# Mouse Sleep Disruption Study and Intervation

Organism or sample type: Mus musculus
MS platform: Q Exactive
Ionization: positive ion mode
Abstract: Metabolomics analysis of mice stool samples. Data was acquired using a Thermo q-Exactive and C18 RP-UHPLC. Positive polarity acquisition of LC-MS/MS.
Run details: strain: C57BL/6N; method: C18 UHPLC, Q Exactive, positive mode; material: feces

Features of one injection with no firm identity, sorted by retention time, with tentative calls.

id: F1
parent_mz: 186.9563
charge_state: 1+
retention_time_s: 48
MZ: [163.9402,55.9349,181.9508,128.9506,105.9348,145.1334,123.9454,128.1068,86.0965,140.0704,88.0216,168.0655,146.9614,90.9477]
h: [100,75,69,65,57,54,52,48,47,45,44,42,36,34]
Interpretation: Reads as inorganic or metal-containing ion.

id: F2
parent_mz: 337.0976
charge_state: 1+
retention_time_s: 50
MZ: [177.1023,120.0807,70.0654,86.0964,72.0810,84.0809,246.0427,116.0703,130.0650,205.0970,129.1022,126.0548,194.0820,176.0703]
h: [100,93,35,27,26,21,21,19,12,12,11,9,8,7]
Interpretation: Small ions: 130.0650 C9H8N+, 120.0807 C8H10N+, 116.0703 C5H10NO2+, 86.0964 C5H12N+, 84.0809 C5H10N+, 72.0810 C4H10N+, 70.0654 C4H8N+. Possible markers: 120.0807 (phenylalanine immonium), 86.0964 (leucine or isoleucine immonium), 84.0809 (lysine or pipecolate immonium). Formula: undetermined. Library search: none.

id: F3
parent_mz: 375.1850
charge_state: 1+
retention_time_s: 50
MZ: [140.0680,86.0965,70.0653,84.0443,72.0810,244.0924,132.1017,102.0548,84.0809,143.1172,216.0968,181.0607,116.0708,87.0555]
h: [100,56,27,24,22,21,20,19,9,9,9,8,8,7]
assignment: [null,"C5H12N+","C4H8N+","C4H6NO+","C4H10N+","C9H14N3O5+","C6H14NO2+","C4H8NO2+","C5H10N+","C7H15N2O+","C8H14N3O4+","C8H9N2O3+","C5H10NO2+","C3H7N2O+"]
Interpretation: C15H27N4O7+; most likely C15H26N4O7 as [M+H]+. No structure assigned. A better scan would help confirm this.

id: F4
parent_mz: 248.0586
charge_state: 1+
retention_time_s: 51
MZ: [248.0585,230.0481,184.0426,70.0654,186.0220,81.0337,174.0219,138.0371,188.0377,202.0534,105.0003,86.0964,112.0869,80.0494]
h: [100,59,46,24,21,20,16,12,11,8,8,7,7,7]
assignment: ["C9H14NO5S+ (precursor)","C9H12NO4S+ (H2O lost)","C8H10NO2S+ (CH2O2 + H2O lost)","C4H8N+","C7H8NO3S+ (C2H6O2 lost)","C5H5O+","C6H8NO3S+ (C3H6O2 lost)","C7H8NS+","C7H10NO3S+ (C2H4O2 lost)","C8H12NO3S+ (CH2O2 lost)","C3H5O2S+","C5H12N+",null,"C5H6N+"]
Interpretation: C9H14NO5S+; most likely C9H13NO5S as [M+H]+. No structure assigned.

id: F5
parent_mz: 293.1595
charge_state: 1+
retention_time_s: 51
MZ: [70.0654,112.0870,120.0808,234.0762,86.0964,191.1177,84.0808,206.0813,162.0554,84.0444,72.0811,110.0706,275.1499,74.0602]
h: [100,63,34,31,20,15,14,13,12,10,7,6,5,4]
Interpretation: Tentative formulas, best first: C14H21N4O3+ (89% of fragment height). The first would be C14H20N4O3 as [M+H]+. Assuming C14H21N4O3+: fragment formulas: 275.1499 C14H19N4O2+, 206.0813 C11H12NO3+, 191.1177 C11H15N2O+, 162.0554 C9H8NO2+, 120.0808 C8H10N+, 112.0870 C5H10N3+, 110.0706 C5H8N3+, 86.0964 C5H12N+, 84.0808 C5H10N+, 84.0444 C4H6NO+, 74.0602 C3H8NO+, 72.0811 C4H10N+, 70.0654 C4H8N+. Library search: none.

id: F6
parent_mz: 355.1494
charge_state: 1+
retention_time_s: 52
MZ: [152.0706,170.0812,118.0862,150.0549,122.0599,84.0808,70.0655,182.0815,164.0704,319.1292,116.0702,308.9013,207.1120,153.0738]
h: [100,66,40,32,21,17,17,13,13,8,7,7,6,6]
assignment: ["C8H10NO2+","C8H12NO3+","C5H12NO2+","C8H8NO2+","C7H8NO+","C5H10N+","C4H8N+","C9H12NO3+","C9H10NO2+","C16H19N2O5+ (2 H2O lost)","C5H10NO2+",null,"C11H15N2O2+",null]
Interpretation: Ion formula probably C16H23N2O7+.

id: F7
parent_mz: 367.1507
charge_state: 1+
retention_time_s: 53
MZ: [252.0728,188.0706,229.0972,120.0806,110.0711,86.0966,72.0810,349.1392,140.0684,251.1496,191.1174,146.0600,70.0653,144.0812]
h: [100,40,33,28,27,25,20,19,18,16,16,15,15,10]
assignment: ["C11H12N2O5+•","C11H10NO2+","C13H13N2O2+","C8H10N+",null,"C5H12N+","C4H10N+","C17H21N2O6+ (H2O lost)",null,null,"C11H15N2O+","C9H8NO+","C4H8N+","C10H10N+"]
Interpretation: [M+H]+ of C17H22N2O7; a weak lead is 1-beta-D-Glucopyranosyl-L-tryptophan, NC(Cc1cn(C2OC(CO)C(O)C(O)C2O)c2ccccc12)C(=O)O or something close to it.
Chance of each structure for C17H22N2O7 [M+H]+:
1-beta-D-Glucopyranosyl-L-tryptophan, NC(Cc1cn(C2OC(CO)C(O)C(O)C2O)c2ccccc12)C(=O)O, p=16%
Tryptophan 2-C-mannoside, NC(Cc1c(C2OC(CO)C(O)C(O)C2O)[nH]c2ccccc12)C(=O)O, p=11%
something else, p=73%

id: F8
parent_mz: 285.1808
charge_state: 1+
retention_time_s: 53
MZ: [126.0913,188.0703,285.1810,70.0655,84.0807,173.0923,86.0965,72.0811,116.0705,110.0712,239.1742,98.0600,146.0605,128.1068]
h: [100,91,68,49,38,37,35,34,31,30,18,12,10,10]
assignment: ["C7H12NO+",null,"C14H25N2O4+ (precursor)","C4H8N+","C5H10N+","C7H13N2O3+","C5H12N+","C4H10N+","C5H10NO2+",null,"C13H23N2O2+ (CH2O2 lost)","C5H8NO+","C9H8NO+","C7H14NO+"]
Interpretation: C14H25N2O4+; most likely C14H24N2O4 as [M+H]+. No structure assigned.

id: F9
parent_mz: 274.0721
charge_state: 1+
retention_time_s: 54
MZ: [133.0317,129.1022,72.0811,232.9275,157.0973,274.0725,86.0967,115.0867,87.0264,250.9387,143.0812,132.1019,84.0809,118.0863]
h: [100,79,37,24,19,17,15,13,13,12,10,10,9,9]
assignment: ["C5H9O2S+",null,"C4H10N+",null,null,"C11H16NO5S+ (precursor)","C5H12N+",null,"C4H7S+",null,null,null,"C5H10N+","C5H12NO2+"]
Interpretation: Ion formula probably C11H16NO5S+. A better scan would help confirm this.
Chance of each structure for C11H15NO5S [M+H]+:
O=C(CCc1cccc(O)c1)NCCS(=O)(=O)O (in silico), p=12%
something else, p=88%

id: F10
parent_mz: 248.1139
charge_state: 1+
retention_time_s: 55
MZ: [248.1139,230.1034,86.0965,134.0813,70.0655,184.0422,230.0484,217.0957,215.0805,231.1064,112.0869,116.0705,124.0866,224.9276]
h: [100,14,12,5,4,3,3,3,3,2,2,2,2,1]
assignment: ["C11H14N5O2+ (precursor)","C11H12N5O+ (H2O lost)",null,null,"C4H8N+",null,null,"C10H11N5O+•","C10H9N5O+•",null,"C5H10N3+","C5H10NO2+","C6H10N3+",null]
Interpretation: Ion formula probably C11H14N5O2+. A better scan would help confirm this.

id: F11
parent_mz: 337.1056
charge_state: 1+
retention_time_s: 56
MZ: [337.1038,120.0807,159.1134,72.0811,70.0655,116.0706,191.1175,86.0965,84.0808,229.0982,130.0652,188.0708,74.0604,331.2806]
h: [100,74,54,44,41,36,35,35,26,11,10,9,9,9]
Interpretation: Small ions: 130.0652 C9H8N+, 120.0807 C8H10N+, 116.0706 C5H10NO2+, 86.0965 C5H12N+, 84.0808 C5H10N+, 74.0604 C3H8NO+, 72.0811 C4H10N+, 70.0655 C4H8N+. Possible markers: 120.0807 (phenylalanine immonium), 86.0965 (leucine or isoleucine immonium), 84.0808 (lysine or pipecolate immonium). Tentative formulas, best first: C12H21N2O7S+ (90% of fragment height). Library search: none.

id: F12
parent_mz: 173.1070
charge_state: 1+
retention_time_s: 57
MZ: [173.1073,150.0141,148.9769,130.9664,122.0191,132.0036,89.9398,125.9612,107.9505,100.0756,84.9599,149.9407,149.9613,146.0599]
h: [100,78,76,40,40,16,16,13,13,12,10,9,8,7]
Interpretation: Ion formula probably C11H13N2+. The call may need more than this one scan. Much of the strong signal is not assigned to this ion.

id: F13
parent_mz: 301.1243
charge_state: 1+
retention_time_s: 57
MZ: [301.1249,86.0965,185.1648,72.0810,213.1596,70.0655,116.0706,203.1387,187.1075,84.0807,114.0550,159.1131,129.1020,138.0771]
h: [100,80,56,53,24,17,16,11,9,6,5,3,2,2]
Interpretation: Small ions: 86.0965 C5H12N+, 84.0807 C5H10N+, 72.0810 C4H10N+, 70.0655 C4H8N+. Possible markers: 86.0965 (leucine or isoleucine immonium), 70.0655 (proline immonium). Formula: undetermined. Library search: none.

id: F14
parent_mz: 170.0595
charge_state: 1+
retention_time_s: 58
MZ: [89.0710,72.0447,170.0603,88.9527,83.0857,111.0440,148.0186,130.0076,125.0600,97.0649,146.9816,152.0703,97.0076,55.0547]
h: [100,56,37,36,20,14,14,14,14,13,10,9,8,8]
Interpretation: Ion formula probably C11H8NO+. May be an in-source fragment. Much of the strong signal is not assigned to this ion.

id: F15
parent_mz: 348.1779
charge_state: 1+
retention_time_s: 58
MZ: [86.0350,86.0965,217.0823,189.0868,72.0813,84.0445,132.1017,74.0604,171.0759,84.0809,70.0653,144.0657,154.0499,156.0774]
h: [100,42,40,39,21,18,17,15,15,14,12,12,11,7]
assignment: [null,"C5H12N+","C8H13N2O5+","C7H13N2O4+","C4H10N+","C4H6NO+","C6H14NO2+","C3H8NO+","C7H11N2O3+","C5H10N+","C4H8N+","C6H10NO3+","C7H8NO3+","C6H10N3O2+"]
Interpretation: C14H26N3O7+; most likely C14H25N3O7 as [M+H]+. No structure assigned. A better scan would help confirm this.
Chance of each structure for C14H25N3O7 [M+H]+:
Asp-Thr-Leu, CC(C)CC(NC(=O)C(NC(=O)C(N)CC(=O)O)C(C)O)C(=O)O, p=8%
Asp-Thr-Ile, CCC(C)C(NC(=O)C(NC(=O)C(N)CC(=O)O)C(C)O)C(=O)O, p=7%
something else, p=85%
